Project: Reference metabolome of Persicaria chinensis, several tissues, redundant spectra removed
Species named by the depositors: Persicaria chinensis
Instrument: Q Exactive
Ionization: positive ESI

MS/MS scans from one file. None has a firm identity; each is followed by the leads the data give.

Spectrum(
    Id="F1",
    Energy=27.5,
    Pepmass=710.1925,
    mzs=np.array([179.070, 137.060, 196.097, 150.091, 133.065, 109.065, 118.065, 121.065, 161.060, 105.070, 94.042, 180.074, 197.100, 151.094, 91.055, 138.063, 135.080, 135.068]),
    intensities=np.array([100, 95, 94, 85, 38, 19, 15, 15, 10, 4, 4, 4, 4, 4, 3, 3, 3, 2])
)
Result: By mass alone: 150.091 C9H12NO+, 121.065 C8H9O+, 118.065 C8H8N+, 109.065 C7H9O+.

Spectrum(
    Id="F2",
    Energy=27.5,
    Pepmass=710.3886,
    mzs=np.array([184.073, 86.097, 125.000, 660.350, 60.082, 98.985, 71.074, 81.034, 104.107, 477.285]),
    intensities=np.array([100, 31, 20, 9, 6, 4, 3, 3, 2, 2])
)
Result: By mass alone: 86.097 C5H12N+. Tentative formulas, best first: C33H61NO13P+ 0.43; C38H57NNaO10+ 0.10.

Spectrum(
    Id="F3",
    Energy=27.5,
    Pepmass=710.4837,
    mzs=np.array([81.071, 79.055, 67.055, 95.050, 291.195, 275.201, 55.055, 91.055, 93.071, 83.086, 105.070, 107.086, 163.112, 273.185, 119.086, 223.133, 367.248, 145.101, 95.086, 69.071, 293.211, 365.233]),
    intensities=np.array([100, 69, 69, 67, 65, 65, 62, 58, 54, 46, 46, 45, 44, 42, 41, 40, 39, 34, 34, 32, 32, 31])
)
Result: By mass alone: 163.112 C11H15O+, 145.101 C11H13+, 119.086 C9H11+, 107.086 C8H11+, 105.070 C8H9+, 95.086 C7H11+, 95.050 C6H7O+, 93.071 C7H9+, 91.055 C7H7+. Commonly read as 91.055 (benzyl or tropylium), though other structures fit.

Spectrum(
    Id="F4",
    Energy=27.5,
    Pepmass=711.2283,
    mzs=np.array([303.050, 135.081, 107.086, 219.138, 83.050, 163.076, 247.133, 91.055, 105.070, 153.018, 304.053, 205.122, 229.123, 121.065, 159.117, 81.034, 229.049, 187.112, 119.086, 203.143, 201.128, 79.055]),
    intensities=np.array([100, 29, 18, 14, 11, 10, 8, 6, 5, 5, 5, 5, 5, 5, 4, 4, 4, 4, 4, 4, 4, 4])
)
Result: Tentative formulas, best first: C36H39O15+ 0.68. The first would be C36H38O15 as [M+H]+. Assuming C36H39O15+: peaks explained: 303.050 C15H11O7+, 247.133 C15H19O3+, 229.123 C15H17O2+, 229.049 C13H9O4+, 219.138 C14H19O2+, 205.122 C13H17O2+, 187.112 C13H15O+, 163.076 C10H11O2+, 159.117 C12H15+, 153.018 C7H5O4+, 135.081 C9H11O+, 121.065 C8H9O+, 107.086 C8H11+, 105.070 C8H9+, 91.055 C7H7+, 83.050 C5H7O+, 81.034 C5H5O+.

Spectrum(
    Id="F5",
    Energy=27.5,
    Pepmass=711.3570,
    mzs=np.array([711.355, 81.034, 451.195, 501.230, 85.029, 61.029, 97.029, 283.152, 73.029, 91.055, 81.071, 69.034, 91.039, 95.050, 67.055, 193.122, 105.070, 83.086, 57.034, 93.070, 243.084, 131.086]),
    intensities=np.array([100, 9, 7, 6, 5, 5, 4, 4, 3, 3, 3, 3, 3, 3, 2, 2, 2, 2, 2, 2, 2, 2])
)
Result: By mass alone: 131.086 C10H11+, 105.070 C8H9+, 97.029 C5H5O2+, 95.050 C6H7O+, 93.070 C7H9+, 91.055 C7H7+, 91.039 C3H7O3+. Commonly read as 91.055 (benzyl or tropylium), though other structures fit.

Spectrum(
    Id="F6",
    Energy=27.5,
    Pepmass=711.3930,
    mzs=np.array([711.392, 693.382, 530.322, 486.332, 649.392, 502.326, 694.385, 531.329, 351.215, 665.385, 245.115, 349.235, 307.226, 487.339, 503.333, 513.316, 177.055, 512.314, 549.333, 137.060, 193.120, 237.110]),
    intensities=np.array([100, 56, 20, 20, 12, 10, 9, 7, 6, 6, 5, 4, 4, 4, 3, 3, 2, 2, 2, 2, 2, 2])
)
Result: Neutral losses: H2O to 693.382, C6H12O6 to 531.329.

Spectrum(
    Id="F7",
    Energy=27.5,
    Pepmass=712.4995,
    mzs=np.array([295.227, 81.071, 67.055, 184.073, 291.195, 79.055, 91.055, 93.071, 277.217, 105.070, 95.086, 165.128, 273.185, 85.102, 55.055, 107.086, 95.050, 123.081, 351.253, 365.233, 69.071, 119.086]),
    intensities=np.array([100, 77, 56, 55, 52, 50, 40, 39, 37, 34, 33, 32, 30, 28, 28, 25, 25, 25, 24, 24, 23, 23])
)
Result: By mass alone: 123.081 C8H11O+, 119.086 C9H11+, 107.086 C8H11+, 105.070 C8H9+, 95.086 C7H11+, 95.050 C6H7O+, 93.071 C7H9+.

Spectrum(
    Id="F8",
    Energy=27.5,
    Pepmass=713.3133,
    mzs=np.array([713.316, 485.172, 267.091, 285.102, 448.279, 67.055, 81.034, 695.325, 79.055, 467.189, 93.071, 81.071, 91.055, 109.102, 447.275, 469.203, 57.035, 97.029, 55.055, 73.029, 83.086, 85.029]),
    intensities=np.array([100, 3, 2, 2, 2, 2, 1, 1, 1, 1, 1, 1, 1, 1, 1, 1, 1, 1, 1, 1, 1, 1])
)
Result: By mass alone: 109.102 C8H13+, 85.029 C4H5O2+, 79.055 C6H7+.
